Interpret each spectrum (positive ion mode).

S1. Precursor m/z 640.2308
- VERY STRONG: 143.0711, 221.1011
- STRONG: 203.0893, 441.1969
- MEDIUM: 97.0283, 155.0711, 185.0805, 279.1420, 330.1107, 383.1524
By mass alone: 155.0711 C8H11O3+, 143.0711 C7H11O3+. Eluted at 0.6 min.

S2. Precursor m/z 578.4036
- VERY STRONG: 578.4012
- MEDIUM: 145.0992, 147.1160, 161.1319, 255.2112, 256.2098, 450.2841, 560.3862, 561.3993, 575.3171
By mass alone: 161.1319 C12H17+, 147.1160 C11H15+. Eluted at 4.2 min.

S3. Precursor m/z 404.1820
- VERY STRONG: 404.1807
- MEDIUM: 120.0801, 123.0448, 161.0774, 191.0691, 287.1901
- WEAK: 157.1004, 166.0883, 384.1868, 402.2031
By mass alone: 123.0448 C7H7O2+, 120.0801 C8H10N+. Eluted at 3.7 min.

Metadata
Sample origin: Homo sapiens
Mass spectrometer: maXis
Study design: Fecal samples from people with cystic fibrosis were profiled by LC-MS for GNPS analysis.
This injection: clinical group: cystic fibrosis; material: feces
Project: CF Fecal study
Repository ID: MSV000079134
